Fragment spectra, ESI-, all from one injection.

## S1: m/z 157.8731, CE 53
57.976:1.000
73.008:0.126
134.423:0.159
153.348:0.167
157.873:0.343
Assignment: Reads as inorganic or metal-containing ion. A better scan would help confirm this. Observed at 24.0 min.

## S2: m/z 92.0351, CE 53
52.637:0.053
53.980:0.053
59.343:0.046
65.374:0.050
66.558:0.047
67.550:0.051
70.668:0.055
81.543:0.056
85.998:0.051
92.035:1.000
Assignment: Ion formula C2H6NO3-; adduct and structure open. A better scan would help confirm this. Observed at 24.4 min.

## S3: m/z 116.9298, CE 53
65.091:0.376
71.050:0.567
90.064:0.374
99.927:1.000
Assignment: Reads as inorganic or metal-containing ion. A better scan would help confirm this. The spectrum may be mixed. Observed at 24.1 min.

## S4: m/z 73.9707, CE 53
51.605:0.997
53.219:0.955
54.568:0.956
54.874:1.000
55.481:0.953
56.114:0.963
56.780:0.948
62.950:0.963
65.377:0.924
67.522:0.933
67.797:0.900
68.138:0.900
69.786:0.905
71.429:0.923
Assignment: Reads as inorganic or metal-containing ion. Observed at 24.7 min.

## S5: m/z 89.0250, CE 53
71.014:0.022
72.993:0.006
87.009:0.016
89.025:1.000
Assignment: Likely formula C3H6O3 ([M-H]-, ion C3H5O3-). Observed at 24.4 min.
Structure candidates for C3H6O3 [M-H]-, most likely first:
- Lactic acid, CC(O)C(=O)O: 0.17
- 1,1-dihydroxypropan-2-one, CC(=O)C(O)O: 0.08
- Dihydroxyacetone, O=C(CO)CO: 0.06
- prop-2-ene-1,1,2-triol, C=C(O)C(O)O: 0.05
- 3,3-dihydroxypropanal, O=CCC(O)O: 0.04
- other: 0.60
Peak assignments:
- 89.025 = C3H5O3- (precursor)
- 72.993 = C2HO3-
- 71.014 = C3H3O2-

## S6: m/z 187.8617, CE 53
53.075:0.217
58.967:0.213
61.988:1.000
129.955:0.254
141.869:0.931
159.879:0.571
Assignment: Reads as inorganic or metal-containing ion. A better scan would help confirm this. Observed at 25.0 min.

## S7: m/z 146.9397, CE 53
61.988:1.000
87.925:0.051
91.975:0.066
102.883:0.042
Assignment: Reads as inorganic or metal-containing ion. A better scan would help confirm this. The spectrum may be mixed. Observed at 24.0 min.

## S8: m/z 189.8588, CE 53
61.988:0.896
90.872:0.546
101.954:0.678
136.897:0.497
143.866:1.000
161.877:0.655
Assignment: Reads as inorganic or metal-containing ion. Observed at 24.9 min.

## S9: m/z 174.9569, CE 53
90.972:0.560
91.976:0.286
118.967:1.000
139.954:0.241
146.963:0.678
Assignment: Reads as inorganic or metal-containing ion. Observed at 24.4 min.

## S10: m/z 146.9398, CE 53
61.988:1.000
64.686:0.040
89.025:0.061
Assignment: Reads as inorganic or metal-containing ion. A better scan would help confirm this. The spectrum may be mixed. Observed at 24.7 min.

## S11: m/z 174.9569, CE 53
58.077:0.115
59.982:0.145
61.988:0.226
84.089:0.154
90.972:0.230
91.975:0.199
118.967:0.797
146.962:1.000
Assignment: Reads as inorganic or metal-containing ion. Observed at 24.0 min.

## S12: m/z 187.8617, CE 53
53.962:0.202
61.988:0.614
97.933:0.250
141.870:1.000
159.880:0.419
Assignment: Reads as inorganic or metal-containing ion. Observed at 24.6 min.

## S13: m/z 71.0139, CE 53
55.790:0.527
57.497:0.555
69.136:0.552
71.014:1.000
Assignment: Best ion formula, uncertain: C3H3O2-. Another ion of the same compound would help confirm this. Much of the strong signal is not assigned to this ion. Observed at 24.2 min.

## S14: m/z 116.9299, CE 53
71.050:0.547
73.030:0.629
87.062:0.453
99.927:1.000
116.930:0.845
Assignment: Reads as inorganic or metal-containing ion. A better scan would help confirm this. The spectrum may be mixed. Observed at 24.9 min.

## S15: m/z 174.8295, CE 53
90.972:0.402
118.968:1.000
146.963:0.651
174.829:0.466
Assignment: Reads as inorganic or metal-containing ion. The spectrum may be mixed. Observed at 24.1 min.

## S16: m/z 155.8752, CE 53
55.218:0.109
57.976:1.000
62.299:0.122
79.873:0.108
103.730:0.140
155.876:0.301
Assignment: Reads as inorganic or metal-containing ion. A better scan would help confirm this. Observed at 24.5 min.

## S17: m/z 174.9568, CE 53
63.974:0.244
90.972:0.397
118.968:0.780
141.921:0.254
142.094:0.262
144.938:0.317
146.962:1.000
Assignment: Probably not a sample metabolite as such: calcium adduct ion, CaC3H3O6-. Observed at 24.8 min.

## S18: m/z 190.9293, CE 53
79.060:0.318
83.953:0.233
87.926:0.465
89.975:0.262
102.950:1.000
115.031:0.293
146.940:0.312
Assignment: Reads as inorganic or metal-containing ion. A better scan would help confirm this. Observed at 24.2 min.

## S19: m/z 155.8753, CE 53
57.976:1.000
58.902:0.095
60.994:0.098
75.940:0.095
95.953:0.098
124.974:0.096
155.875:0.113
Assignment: Reads as inorganic or metal-containing ion. Observed at 24.9 min.

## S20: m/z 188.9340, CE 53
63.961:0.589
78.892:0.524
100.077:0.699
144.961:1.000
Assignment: Reads as inorganic or metal-containing ion. The spectrum may be mixed. Observed at 24.4 min.

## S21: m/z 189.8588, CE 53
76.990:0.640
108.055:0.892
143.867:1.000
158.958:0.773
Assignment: Reads as inorganic or metal-containing ion. A better scan would help confirm this. Observed at 24.5 min.

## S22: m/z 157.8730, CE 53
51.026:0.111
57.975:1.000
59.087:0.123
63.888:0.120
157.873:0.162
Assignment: Reads as inorganic or metal-containing ion. Observed at 24.4 min.

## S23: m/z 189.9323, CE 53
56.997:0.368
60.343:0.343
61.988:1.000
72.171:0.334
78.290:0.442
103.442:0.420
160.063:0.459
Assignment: Reads as inorganic or metal-containing ion. A better scan would help confirm this. The spectrum may be mixed. Observed at 24.7 min.

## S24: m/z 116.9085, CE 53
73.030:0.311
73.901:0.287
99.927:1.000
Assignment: Reads as inorganic or metal-containing ion. A better scan would help confirm this. Observed at 24.1 min.

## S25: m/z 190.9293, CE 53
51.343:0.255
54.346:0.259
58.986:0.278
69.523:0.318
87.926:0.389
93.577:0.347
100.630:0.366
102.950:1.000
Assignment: Reads as inorganic or metal-containing ion. A better scan would help confirm this. Observed at 24.6 min.

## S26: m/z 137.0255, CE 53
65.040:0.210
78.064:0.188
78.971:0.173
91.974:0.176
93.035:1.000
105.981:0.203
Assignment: Precursor loses CO2 to 93.035. No confident formula. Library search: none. The spectrum may be mixed. Observed at 23.9 min.

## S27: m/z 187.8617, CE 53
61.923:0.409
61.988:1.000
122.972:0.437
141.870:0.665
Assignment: Reads as inorganic or metal-containing ion. Observed at 24.2 min.

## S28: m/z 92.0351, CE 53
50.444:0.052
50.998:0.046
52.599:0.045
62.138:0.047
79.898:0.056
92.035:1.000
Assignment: Ion formula C2H6NO3-; adduct and structure open. A better scan would help confirm this. Observed at 24.7 min.

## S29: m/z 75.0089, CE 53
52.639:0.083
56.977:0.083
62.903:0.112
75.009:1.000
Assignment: Ion formula C2H3O3-; adduct and structure open. A better scan would help confirm this. Observed at 24.7 min.

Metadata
Species: Rattus norvegicus
MS platform: Thermo Q Exactive Orbitrap
Study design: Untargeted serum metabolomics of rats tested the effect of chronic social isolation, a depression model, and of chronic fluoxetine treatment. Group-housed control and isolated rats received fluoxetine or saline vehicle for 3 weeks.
Time: 3 weeks treatment
Health: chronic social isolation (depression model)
Treatment: vehicle (saline)
Material: serum
Sample: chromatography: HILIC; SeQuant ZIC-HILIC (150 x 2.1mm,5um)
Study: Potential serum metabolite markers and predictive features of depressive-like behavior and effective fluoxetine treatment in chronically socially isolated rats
